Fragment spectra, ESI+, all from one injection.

spec = Spectrum(Title="S1", PrecursorMz=170.0450, Charge="1+", moz=[54.034, 55.935, 56.050, 66.034, 68.050, 68.997, 69.934, 72.937, 84.045, 87.008, 87.944, 90.949, 92.050, 93.058, 96.045, 105.956, 114.056, 128.951, 128.972, 142.051], RelativeIntensity=[0.082, 0.155, 0.342, 0.309, 0.040, 0.020, 0.051, 0.049, 0.030, 0.047, 0.026, 0.034, 0.070, 0.115, 0.021, 0.054, 1.000, 0.042, 0.024, 0.124], annotation=["C3H4N+", "", "C3H6N+", "C4H4N+", "", "", "", "", "", "C3H3O3+ (C4H5NO lost)", "", "", "C6H6N+ (CH2O4 lost)", "", "", "", "C5H8NO2+ (C2O2 lost)", "", "", ""])
Call: Tentative composition C7H8NO4+. The call may need more than this one scan. Elutes at 1.2 min.

spec = Spectrum(Title="S2", PrecursorMz=310.1285, Charge="1+", moz=[69.070, 70.065, 84.035, 84.081, 86.096, 95.013, 98.060, 109.089, 112.076, 121.028, 122.097, 125.060, 133.028, 139.039, 149.023, 151.038, 153.054, 155.033, 163.039, 165.019, 178.123, 181.050, 188.107, 191.094, 195.028, 204.102, 206.118, 213.124, 220.133, 234.114, 250.109, 292.120, 303.266], RelativeIntensity=[0.430, 0.460, 0.048, 0.625, 0.460, 0.049, 0.088, 0.398, 1.000, 0.136, 0.079, 0.117, 0.105, 0.050, 0.116, 0.089, 0.151, 0.059, 0.078, 0.064, 0.094, 0.221, 0.067, 0.094, 0.117, 0.208, 0.160, 0.083, 0.063, 0.063, 0.088, 0.150, 0.051], annotation=["C5H9+", "C4H8N+", "", "C5H10N+", "C5H12N+", "C5H3O2+", "C5H8NO+", "", "C6H10NO+", "C7H5O2+", "C8H12N+", "C7H9O2+", "C8H5O2+", "C7H7O3+", "C8H5O3+", "C8H7O3+", "C8H9O3+", "", "C9H7O3+", "", "C11H16NO+", "C9H9O4+", "C12H14NO+", "", "C9H7O5+", "C12H14NO2+", "", "", "C13H18NO2+ (C2H2O4 lost)", "", "", "", ""])
Call: Likely formula C15H19NO6 ([M+H]+, ion C15H20NO6+). Elutes at 1.3 min.

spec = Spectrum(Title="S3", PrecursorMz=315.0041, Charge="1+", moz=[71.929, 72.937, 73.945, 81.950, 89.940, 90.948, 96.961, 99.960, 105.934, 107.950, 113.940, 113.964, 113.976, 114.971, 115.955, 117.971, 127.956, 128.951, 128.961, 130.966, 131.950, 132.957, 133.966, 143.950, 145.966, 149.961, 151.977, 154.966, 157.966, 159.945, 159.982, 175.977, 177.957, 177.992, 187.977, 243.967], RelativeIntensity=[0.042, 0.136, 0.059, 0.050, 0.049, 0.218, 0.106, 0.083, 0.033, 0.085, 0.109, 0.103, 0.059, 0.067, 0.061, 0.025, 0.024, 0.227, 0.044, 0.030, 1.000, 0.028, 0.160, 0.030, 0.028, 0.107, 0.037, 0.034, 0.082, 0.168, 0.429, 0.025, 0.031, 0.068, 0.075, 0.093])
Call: Reads as inorganic or metal-containing ion. Elutes at 1.5 min.

spec = Spectrum(Title="S4", PrecursorMz=285.1452, Charge="1+", moz=[57.070, 72.081, 82.065, 98.060, 114.091, 122.060, 126.055, 128.071, 172.061, 196.060, 239.140], RelativeIntensity=[0.034, 0.131, 0.135, 0.041, 1.000, 0.021, 0.069, 0.204, 0.107, 0.034, 0.036], annotation=["", "C4H10N+", "C5H8N+", "C5H8NO+", "C6H12NO+", "", "C6H8NO2+", "C6H10NO2+", "C7H10NO4+", "", ""])
Call: Tentative composition C13H21N2O5+. Elutes at 1.5 min.

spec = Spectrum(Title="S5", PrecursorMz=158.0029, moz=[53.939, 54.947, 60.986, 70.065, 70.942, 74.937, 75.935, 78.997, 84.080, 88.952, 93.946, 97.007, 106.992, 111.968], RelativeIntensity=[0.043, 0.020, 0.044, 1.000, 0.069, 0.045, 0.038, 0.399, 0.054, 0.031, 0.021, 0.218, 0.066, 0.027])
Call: No formula scored well. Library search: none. Elutes at 1.7 min.

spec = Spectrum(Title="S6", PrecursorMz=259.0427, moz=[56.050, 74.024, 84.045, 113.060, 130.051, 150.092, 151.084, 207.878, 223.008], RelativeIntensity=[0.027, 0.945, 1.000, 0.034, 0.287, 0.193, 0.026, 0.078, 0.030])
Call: Small ions: 84.045 C4H6NO+, 74.024 C2H4NO2+. Commonly read as 84.045 (glutamate or glutamine fragment), though other structures fit. No formula scored well. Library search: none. Elutes at 1.8 min.

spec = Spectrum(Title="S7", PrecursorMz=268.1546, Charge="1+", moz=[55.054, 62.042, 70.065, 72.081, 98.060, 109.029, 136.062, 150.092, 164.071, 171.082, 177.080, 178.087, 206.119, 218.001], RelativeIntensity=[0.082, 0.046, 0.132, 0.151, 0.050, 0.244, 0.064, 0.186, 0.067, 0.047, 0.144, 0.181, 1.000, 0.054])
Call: Small ions: 136.062 C5H6N5+, 98.060 C5H8NO+, 72.081 C4H10N+, 70.065 C4H8N+, 55.054 C4H7+. No formula scored well. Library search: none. Elutes at 2.4 min.

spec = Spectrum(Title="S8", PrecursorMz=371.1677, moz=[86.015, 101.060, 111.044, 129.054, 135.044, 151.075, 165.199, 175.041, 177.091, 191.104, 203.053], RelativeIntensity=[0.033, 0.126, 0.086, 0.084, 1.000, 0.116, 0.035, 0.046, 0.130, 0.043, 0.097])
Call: Small ions: 129.054 C6H9O3+, 111.044 C6H7O2+, 101.060 C5H9O2+. No formula scored well. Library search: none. Elutes at 2.4 min.

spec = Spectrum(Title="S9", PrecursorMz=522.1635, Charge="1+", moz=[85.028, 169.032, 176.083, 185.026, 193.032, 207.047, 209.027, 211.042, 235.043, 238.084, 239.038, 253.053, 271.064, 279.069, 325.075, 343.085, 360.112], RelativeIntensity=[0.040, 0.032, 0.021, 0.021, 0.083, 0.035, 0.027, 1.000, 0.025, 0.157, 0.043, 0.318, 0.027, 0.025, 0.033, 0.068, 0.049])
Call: Tentative formulas, best first: C21H32NO12S+, score 0.24. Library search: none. Elutes at 2.5 min.

spec = Spectrum(Title="S10", PrecursorMz=236.0921, Charge="1+", moz=[55.054, 55.934, 70.065, 72.081, 81.033, 83.049, 98.060, 109.028, 134.095, 137.023, 142.057, 152.107, 165.018, 180.101, 208.097], RelativeIntensity=[0.179, 0.050, 0.140, 1.000, 0.150, 0.062, 0.312, 0.238, 0.047, 0.712, 0.042, 0.214, 0.199, 0.094, 0.111], annotation=["C4H7+", "", "C4H8N+", "C4H10N+", "C5H5O+", "C5H7O+", "C5H8NO+", "C6H5O2+", "C9H12N+", "C7H5O3+ (C5H9NO lost)", "", "C9H14NO+ (C3O3 lost)", "C8H5O4+ (C4H9N lost)", "C10H14NO2+ (C2O2 lost)", "C11H14NO3+ (CO lost)"])
Call: Tentative composition C12H14NO4+. Elutes at 2.6 min.

spec = Spectrum(Title="S11", PrecursorMz=261.0608, Charge="1+", moz=[57.034, 85.029, 95.013, 98.061, 113.024, 141.019, 232.752, 254.046], RelativeIntensity=[0.036, 1.000, 0.113, 0.023, 0.023, 0.205, 0.028, 0.021], annotation=["", "C4H5O2+", "C5H3O2+", "", "", "", "", ""])
Call: Tentative composition C10H13O8+. Elutes at 2.7 min.

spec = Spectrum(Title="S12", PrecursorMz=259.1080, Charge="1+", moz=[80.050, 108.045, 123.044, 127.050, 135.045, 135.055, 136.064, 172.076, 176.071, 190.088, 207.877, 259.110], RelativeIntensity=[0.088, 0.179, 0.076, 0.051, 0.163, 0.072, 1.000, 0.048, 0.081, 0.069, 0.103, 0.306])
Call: Small ions: 127.050 C5H7N2O2+, 80.050 C5H6N+. No formula scored well. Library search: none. Elutes at 2.8 min.

spec = Spectrum(Title="S13", PrecursorMz=212.1647, Charge="1+", moz=[67.054, 72.044, 94.065, 110.024, 112.075, 137.060, 138.063, 154.122], RelativeIntensity=[0.026, 0.030, 0.382, 0.026, 1.000, 0.066, 0.141, 0.385], annotation=["", "", "C6H8N+", "", "C6H10NO+", "", "", "C9H16NO+ (C3H6O lost)"])
Call: Likely formula C12H21NO2 ([M+H]+, ion C12H22NO2+). Elutes at 2.8 min.

spec = Spectrum(Title="S14", PrecursorMz=272.0921, Charge="1+", moz=[107.049, 123.044, 143.050, 161.060, 229.073, 257.069, 272.093], RelativeIntensity=[0.989, 0.086, 0.098, 0.134, 0.078, 1.000, 0.786], annotation=["C7H7O+", "C7H7O2+", "", "C10H9O2+", "", "", "C15H14NO4+ precursor"])
Call: Ion formula C15H14NO4+; adduct and structure open. Elutes at 2.8 min.

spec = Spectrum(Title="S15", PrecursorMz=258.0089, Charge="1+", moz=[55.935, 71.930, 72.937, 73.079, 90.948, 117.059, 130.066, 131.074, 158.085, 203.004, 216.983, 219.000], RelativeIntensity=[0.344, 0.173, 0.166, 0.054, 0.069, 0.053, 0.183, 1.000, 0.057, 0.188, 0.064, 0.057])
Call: Likely iron adduct ion: FeC11H10N2O2+. Elutes at 2.8 min.

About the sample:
Organism: Piper
Instrument: Orbitrap ID-X
Preparation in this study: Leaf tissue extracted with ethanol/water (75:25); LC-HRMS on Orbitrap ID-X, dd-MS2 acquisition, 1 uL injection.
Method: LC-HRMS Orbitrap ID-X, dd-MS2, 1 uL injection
Extract: ethanol/water 75:25
Material: leaf
Project: Piper Plants LC-HRMS Screening
